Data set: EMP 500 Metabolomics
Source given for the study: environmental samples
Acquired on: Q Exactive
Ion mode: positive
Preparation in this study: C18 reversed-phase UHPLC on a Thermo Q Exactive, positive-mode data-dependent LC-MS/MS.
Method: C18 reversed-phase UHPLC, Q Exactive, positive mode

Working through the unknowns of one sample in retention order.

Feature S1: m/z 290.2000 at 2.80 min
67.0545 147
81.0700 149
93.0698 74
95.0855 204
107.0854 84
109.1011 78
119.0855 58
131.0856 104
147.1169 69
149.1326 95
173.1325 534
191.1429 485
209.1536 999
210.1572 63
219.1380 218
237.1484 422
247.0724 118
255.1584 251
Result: Fragments with one fitting formula: 109.1011 C8H13+, 95.0855 C7H11+, 81.0700 C6H9+, 67.0545 C5H7+. No formula scored well. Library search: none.

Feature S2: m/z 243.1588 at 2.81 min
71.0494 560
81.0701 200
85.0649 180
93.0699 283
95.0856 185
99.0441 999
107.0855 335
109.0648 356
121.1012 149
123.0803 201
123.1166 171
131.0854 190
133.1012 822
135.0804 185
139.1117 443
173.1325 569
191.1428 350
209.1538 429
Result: Likely formula C13H22O4 ([M+H]+, ion C13H23O4+). Estimated probability 0.90.
Annotated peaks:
m/z 139.1117 C9H15O+
m/z 133.1012 C10H13+
m/z 131.0854 C10H11+
m/z 123.1166 C9H15+
m/z 123.0803 C8H11O+
m/z 121.1012 C9H13+
m/z 109.0648 C7H9O+
m/z 107.0855 C8H11+
m/z 99.0441 C5H7O2+
m/z 95.0856 C7H11+
m/z 93.0699 C7H9+
m/z 85.0649 C5H9O+
m/z 81.0701 C6H9+
m/z 71.0494 C4H7O+

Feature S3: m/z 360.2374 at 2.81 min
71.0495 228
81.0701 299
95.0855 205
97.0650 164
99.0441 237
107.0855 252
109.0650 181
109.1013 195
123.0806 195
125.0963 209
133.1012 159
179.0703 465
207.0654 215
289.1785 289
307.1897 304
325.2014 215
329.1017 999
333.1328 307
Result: Likely formula C18H30O6 ([M+NH4]+, ion C18H34NO6+). Estimated probability 0.90.
Annotated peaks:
m/z 325.2014 C18H29O5+ loss of H2O + NH3
m/z 307.1897 C18H27O4+ loss of 2 H2O + NH3
m/z 289.1785 C18H25O3+ loss of H9NO3
m/z 179.0703 C10H11O3+
m/z 133.1012 C10H13+
m/z 125.0963 C8H13O+
m/z 123.0806 C8H11O+
m/z 109.1013 C8H13+
m/z 109.0650 C7H9O+
m/z 107.0855 C8H11+
m/z 99.0441 C5H7O2+
m/z 97.0650 C6H9O+
m/z 95.0855 C7H11+
m/z 81.0701 C6H9+
m/z 71.0495 C4H7O+

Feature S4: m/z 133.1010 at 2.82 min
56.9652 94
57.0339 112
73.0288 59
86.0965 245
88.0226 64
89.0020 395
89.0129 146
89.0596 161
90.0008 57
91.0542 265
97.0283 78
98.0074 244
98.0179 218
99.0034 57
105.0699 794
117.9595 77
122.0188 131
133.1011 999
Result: Mass differences fit C2H4 to 105.0699, C3H6 to 91.0542. Fragments with one fitting formula: 105.0699 C8H9+, 91.0542 C7H7+. Often a marker: 91.0542 (benzyl or tropylium); isomers are possible. No formula scored well. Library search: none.

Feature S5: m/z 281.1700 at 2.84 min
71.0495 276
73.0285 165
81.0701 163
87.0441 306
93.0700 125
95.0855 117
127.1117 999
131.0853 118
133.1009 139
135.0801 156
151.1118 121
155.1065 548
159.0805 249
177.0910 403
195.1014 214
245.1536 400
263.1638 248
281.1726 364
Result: Fragments with one fitting formula: 151.1118 C10H15O+, 127.1117 C8H15O+, 95.0855 C7H11+, 93.0700 C7H9+, 87.0441 C4H7O2+, 81.0701 C6H9+, 73.0285 C3H5O2+, 71.0495 C4H7O+. Ranked ion formulas (unconfirmed): C11H25N2O6+ 0.13. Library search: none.

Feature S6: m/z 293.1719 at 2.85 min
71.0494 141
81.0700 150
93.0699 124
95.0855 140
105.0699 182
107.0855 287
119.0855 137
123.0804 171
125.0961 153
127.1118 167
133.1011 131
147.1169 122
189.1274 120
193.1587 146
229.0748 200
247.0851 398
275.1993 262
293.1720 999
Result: Tentative composition C15H26NaO4+. The call may need more than this one scan. Estimated probability 0.61.
Annotated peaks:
m/z 293.1720 C15H26NaO4+ (precursor)
m/z 193.1587 C13H21O+
m/z 189.1274 C13H17O+
m/z 147.1169 C11H15+
m/z 133.1011 C10H13+
m/z 127.1118 C8H15O+
m/z 125.0961 C8H13O+
m/z 123.0804 C8H11O+
m/z 119.0855 C9H11+
m/z 107.0855 C8H11+
m/z 105.0699 C8H9+
m/z 95.0855 C7H11+
m/z 93.0699 C7H9+
m/z 81.0700 C6H9+
m/z 71.0494 C4H7O+

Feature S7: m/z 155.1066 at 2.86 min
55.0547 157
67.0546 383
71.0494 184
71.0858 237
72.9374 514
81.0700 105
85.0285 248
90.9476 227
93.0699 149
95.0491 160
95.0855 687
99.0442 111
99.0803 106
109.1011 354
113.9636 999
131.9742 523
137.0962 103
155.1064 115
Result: Ion formula C9H15O2+; adduct and structure open. Estimated probability 1.00.
Annotated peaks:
m/z 155.1064 C9H15O2+ (precursor)
m/z 137.0962 C9H13O+ loss of H2O
m/z 109.1011 C8H13+ loss of CH2O2
m/z 99.0803 C6H11O+ loss of C3H4O
m/z 99.0442 C5H7O2+ loss of C4H8
m/z 95.0855 C7H11+ loss of C2H4O2
m/z 95.0491 C6H7O+ loss of C3H8O
m/z 93.0699 C7H9+ loss of C2H6O2
m/z 85.0285 C4H5O2+ loss of C5H10
m/z 81.0700 C6H9+ loss of C3H6O2
m/z 71.0858 C5H11+ loss of C4H4O2
m/z 71.0494 C4H7O+ loss of C5H8O
m/z 67.0546 C5H7+ loss of C4H8O2
m/z 55.0547 C4H7+

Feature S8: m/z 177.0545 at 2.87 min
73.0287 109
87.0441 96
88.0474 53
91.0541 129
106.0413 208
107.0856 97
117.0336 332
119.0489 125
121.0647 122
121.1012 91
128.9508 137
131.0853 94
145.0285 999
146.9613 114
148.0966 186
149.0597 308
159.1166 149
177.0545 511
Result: Likely formula C10H8O3 ([M+H]+, ion C10H9O3+). Estimated probability 0.88.
Annotated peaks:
m/z 177.0545 C10H9O3+ (precursor)
m/z 149.0597 C9H9O2+ loss of CO
m/z 145.0285 C9H5O2+ loss of CH4O
m/z 121.0647 C8H9O+ loss of C2O2
m/z 119.0489 C8H7O+ loss of C2H2O2
m/z 117.0336 C8H5O+ loss of C2H4O2
m/z 106.0413 C7H6O+•
m/z 91.0541 C7H7+ loss of C3H2O3
m/z 73.0287 C3H5O2+

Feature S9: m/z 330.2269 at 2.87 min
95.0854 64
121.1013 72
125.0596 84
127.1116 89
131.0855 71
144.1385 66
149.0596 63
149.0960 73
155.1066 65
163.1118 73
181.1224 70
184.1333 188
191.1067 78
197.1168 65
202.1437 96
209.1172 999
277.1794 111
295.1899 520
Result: Likely formula C17H28O5 ([M+NH4]+, ion C17H32NO5+). Much of the strong signal is not assigned to this ion.

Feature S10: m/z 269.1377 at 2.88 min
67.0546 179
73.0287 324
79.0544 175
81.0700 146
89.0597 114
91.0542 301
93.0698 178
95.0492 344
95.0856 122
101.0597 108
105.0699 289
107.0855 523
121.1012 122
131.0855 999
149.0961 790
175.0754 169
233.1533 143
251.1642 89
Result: Likely formula C14H20O5 ([M+H]+, ion C14H21O5+). Estimated probability 0.84.
Annotated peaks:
m/z 175.0754 C11H11O2+ loss of C3H10O3
m/z 149.0961 C10H13O+
m/z 131.0855 C10H11+
m/z 121.1012 C9H13+
m/z 107.0855 C8H11+
m/z 105.0699 C8H9+
m/z 101.0597 C5H9O2+
m/z 95.0856 C7H11+
m/z 95.0492 C6H7O+
m/z 93.0698 C7H9+
m/z 91.0542 C7H7+
m/z 89.0597 C4H9O2+
m/z 81.0700 C6H9+
m/z 79.0544 C6H7+
m/z 73.0287 C3H5O2+
m/z 67.0546 C5H7+

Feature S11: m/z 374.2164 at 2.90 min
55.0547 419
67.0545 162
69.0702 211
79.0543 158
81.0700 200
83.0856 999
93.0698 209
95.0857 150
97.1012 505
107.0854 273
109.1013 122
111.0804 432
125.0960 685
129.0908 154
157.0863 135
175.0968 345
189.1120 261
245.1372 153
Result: Tentative composition C18H32NO7+. Estimated probability 0.62.
Annotated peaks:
m/z 245.1372 C12H21O5+
m/z 189.1120 C9H17O4+
m/z 175.0968 C8H15O4+
m/z 157.0863 C8H13O3+
m/z 129.0908 C7H13O2+
m/z 125.0960 C8H13O+
m/z 111.0804 C7H11O+
m/z 109.1013 C8H13+
m/z 107.0854 C8H11+
m/z 97.1012 C7H13+
m/z 95.0857 C7H11+
m/z 93.0698 C7H9+
m/z 83.0856 C6H11+
m/z 81.0700 C6H9+
m/z 79.0543 C6H7+
m/z 69.0702 C5H9+
m/z 67.0545 C5H7+
m/z 55.0547 C4H7+

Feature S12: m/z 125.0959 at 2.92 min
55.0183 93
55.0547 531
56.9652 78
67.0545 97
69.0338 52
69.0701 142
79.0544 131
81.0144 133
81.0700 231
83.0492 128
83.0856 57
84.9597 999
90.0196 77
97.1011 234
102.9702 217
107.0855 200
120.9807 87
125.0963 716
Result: Ion formula C8H13O+; adduct and structure open. Possibly formed in the source. Estimated probability 1.00.
Annotated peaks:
m/z 125.0963 C8H13O+ (precursor)
m/z 107.0855 C8H11+ loss of H2O
m/z 97.1011 C7H13+ loss of CO
m/z 83.0856 C6H11+ loss of C2H2O
m/z 83.0492 C5H7O+ loss of C3H6
m/z 81.0700 C6H9+ loss of C2H4O
m/z 79.0544 C6H7+ loss of C2H6O
m/z 69.0701 C5H9+ loss of C3H4O
m/z 69.0338 C4H5O+ loss of C4H8
m/z 67.0545 C5H7+ loss of C3H6O
m/z 55.0547 C4H7+ loss of C4H6O
m/z 55.0183 C3H3O+ loss of C5H10

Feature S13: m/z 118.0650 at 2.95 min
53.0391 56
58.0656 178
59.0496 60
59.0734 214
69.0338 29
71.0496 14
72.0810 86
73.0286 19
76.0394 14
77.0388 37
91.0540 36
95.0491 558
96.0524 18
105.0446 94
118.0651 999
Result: Ion formula C8H8N+; adduct and structure open.

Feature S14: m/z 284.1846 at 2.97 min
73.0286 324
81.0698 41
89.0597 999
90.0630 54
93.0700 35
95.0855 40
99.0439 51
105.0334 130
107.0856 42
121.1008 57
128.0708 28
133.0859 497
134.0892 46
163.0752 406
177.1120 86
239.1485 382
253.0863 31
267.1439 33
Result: Tentative composition C15H26NO4+. This scan alone may not settle the call. Estimated probability 0.87.
Annotated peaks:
m/z 121.1008 C9H13+
m/z 107.0856 C8H11+
m/z 105.0334 C7H5O+
m/z 99.0439 C5H7O2+
m/z 81.0698 C6H9+
m/z 73.0286 C3H5O2+

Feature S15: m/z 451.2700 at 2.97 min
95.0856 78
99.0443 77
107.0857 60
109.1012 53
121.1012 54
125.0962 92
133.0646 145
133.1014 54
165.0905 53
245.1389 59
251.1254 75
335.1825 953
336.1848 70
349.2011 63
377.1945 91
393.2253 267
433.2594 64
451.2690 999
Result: Tentative composition C25H39O7+. This scan alone may not settle the call.

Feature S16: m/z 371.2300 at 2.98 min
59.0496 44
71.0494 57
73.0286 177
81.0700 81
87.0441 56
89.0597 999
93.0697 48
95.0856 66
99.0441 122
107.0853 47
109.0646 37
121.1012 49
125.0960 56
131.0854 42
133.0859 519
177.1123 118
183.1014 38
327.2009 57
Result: Fragments with one fitting formula: 133.0859 C6H13O3+, 125.0960 C8H13O+, 99.0441 C5H7O2+, 95.0856 C7H11+, 89.0597 C4H9O2+, 87.0441 C4H7O2+, 81.0700 C6H9+, 73.0286 C3H5O2+, 71.0494 C4H7O+. Often a marker: 133.0859 (polyethylene glycol unit), 89.0597 (polyethylene glycol unit); isomers are possible. No formula scored well. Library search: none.

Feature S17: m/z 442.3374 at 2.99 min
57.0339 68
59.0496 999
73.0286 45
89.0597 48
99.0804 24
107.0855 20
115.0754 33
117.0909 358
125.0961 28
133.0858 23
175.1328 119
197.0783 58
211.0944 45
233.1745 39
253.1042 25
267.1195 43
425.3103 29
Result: [M+NH4]+ of C21H44O8; best candidate, uncertain: PPG (7), CC(O)COC(C)COC(C)COC(C)COC(C)COC(C)COC(C)CO. Likely class: Organooxygen compounds. Estimated probability 0.69.
Annotated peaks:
m/z 175.1328 C9H19O3+
m/z 117.0909 C6H13O2+
m/z 89.0597 C4H9O2+
m/z 73.0286 C3H5O2+
m/z 59.0496 C3H7O+
m/z 57.0339 C3H5O+
Chance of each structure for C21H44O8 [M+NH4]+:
PPG (7), CC(O)COC(C)COC(C)COC(C)COC(C)COC(C)COC(C)CO (0.69)
CC(O)COCC(C)OCC(C)OCC(C)OCC(C)OCC(C)OCC(C)O (0.05)
something else (0.26)

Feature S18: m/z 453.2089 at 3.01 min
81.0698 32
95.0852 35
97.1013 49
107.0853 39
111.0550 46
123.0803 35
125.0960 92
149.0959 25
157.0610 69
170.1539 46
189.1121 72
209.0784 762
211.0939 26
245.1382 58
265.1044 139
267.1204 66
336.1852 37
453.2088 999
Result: Likely formula C21H34O9 ([M+Na]+, ion C21H34NaO9+). Estimated probability 0.88.
Annotated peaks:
m/z 453.2088 C21H34NaO9+ (precursor)
m/z 267.1204 C12H20NaO5+
m/z 265.1044 C12H18NaO5+
m/z 245.1382 C12H21O5+
m/z 209.0784 C9H14NaO4+
m/z 189.1121 C9H17O4+
m/z 125.0960 C8H13O+
m/z 123.0803 C8H11O+
m/z 107.0853 C8H11+
m/z 97.1013 C7H13+
m/z 95.0852 C7H11+
m/z 81.0698 C6H9+

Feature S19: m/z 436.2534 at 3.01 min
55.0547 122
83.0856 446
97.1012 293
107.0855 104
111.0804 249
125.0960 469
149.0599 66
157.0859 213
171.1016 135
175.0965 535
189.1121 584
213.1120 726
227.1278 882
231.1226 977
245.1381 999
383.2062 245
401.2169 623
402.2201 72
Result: Tentative composition C20H38NO9+.
Annotated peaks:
m/z 401.2169 C20H33O8+ loss of H2O + NH3
m/z 383.2062 C20H31O7+ loss of 2 H2O + NH3
m/z 245.1381 C12H21O5+
m/z 231.1226 C11H19O5+
m/z 227.1278 C12H19O4+
m/z 213.1120 C11H17O4+
m/z 189.1121 C9H17O4+
m/z 175.0965 C8H15O4+
m/z 171.1016 C9H15O3+
m/z 157.0859 C8H13O3+
m/z 149.0599 C9H9O2+
m/z 125.0960 C8H13O+
m/z 111.0804 C7H11O+
m/z 107.0855 C8H11+
m/z 97.1012 C7H13+
m/z 83.0856 C6H11+
m/z 55.0547 C4H7+

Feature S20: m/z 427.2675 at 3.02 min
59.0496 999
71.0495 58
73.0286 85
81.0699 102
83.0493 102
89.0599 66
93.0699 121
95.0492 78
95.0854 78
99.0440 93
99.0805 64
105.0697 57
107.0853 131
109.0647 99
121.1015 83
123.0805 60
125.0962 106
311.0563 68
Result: Tentative composition C23H39O7+. This ion alone may not settle the call. Estimated probability 0.61.
Annotated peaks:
m/z 125.0962 C8H13O+
m/z 123.0805 C8H11O+
m/z 121.1015 C9H13+
m/z 109.0647 C7H9O+
m/z 107.0853 C8H11+
m/z 105.0697 C8H9+
m/z 99.0805 C6H11O+
m/z 99.0440 C5H7O2+
m/z 95.0854 C7H11+
m/z 95.0492 C6H7O+
m/z 93.0699 C7H9+
m/z 89.0599 C4H9O2+
m/z 83.0493 C5H7O+
m/z 81.0699 C6H9+
m/z 73.0286 C3H5O2+
m/z 71.0495 C4H7O+
m/z 59.0496 C3H7O+

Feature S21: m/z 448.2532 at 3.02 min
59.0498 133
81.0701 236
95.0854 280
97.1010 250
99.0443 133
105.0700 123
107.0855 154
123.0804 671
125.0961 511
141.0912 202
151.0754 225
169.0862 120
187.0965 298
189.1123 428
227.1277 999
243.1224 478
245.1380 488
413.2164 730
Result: Tentative composition C21H38NO9+.
Annotated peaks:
m/z 413.2164 C21H33O8+ loss of H2O + NH3
m/z 245.1380 C12H21O5+
m/z 243.1224 C12H19O5+
m/z 227.1277 C12H19O4+
m/z 189.1123 C9H17O4+
m/z 187.0965 C9H15O4+
m/z 169.0862 C9H13O3+
m/z 151.0754 C9H11O2+
m/z 141.0912 C8H13O2+
m/z 125.0961 C8H13O+
m/z 123.0804 C8H11O+
m/z 107.0855 C8H11+
m/z 105.0700 C8H9+
m/z 99.0443 C5H7O2+
m/z 97.1010 C7H13+
m/z 95.0854 C7H11+
m/z 81.0701 C6H9+
m/z 59.0498 C3H7O+

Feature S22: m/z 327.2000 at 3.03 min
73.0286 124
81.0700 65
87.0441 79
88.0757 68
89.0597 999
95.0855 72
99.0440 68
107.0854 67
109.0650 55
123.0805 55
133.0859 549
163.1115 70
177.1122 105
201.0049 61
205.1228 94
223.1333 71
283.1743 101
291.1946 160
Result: [M+H]+ of C14H30O8; best candidate, uncertain: heptaethylene glycol, OCCOCCOCCOCCOCCOCCOCCO. Estimated probability 0.58.
Annotated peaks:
m/z 283.1743 C12H27O7+ loss of C2H4O
m/z 223.1333 C13H19O3+
m/z 177.1122 C8H17O4+
m/z 163.1115 C11H15O+
m/z 133.0859 C6H13O3+
m/z 123.0805 C8H11O+
m/z 109.0650 C7H9O+
m/z 107.0854 C8H11+
m/z 99.0440 C5H7O2+
m/z 95.0855 C7H11+
m/z 89.0597 C4H9O2+
m/z 87.0441 C4H7O2+
m/z 81.0700 C6H9+
m/z 73.0286 C3H5O2+
Chance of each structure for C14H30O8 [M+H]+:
heptaethylene glycol, OCCOCCOCCOCCOCCOCCOCCO (0.58)
something else (0.42)

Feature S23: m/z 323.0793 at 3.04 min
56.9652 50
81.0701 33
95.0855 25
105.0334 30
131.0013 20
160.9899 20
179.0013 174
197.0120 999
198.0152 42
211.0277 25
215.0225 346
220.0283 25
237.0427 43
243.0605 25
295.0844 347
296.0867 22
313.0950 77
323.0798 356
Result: Likely metal adduct ion. Estimated probability 0.71.

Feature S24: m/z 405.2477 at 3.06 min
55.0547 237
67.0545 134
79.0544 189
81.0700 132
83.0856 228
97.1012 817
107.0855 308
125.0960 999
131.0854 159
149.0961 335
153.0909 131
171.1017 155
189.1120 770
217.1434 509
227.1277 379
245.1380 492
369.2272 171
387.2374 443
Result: Tentative composition C20H37O8+.
Annotated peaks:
m/z 387.2374 C20H35O7+ loss of H2O
m/z 369.2272 C20H33O6+ loss of 2 H2O
m/z 245.1380 C12H21O5+
m/z 227.1277 C12H19O4+
m/z 217.1434 C11H21O4+
m/z 189.1120 C9H17O4+
m/z 171.1017 C9H15O3+
m/z 153.0909 C9H13O2+
m/z 149.0961 C10H13O+
m/z 131.0854 C10H11+
m/z 125.0960 C8H13O+
m/z 107.0855 C8H11+
m/z 97.1012 C7H13+
m/z 83.0856 C6H11+
m/z 81.0700 C6H9+
m/z 79.0544 C6H7+
m/z 67.0545 C5H7+
m/z 55.0547 C4H7+

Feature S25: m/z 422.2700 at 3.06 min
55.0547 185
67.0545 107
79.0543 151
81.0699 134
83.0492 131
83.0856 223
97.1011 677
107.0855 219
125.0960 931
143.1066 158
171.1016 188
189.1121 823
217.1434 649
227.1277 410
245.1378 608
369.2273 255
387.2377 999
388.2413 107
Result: Fragments with one fitting formula: 171.1016 C9H15O3+, 143.1066 C8H15O2+, 125.0960 C8H13O+, 107.0855 C8H11+, 97.1011 C7H13+, 83.0856 C6H11+, 83.0492 C5H7O+, 81.0699 C6H9+, 79.0543 C6H7+, 67.0545 C5H7+, 55.0547 C4H7+. No formula scored well. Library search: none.
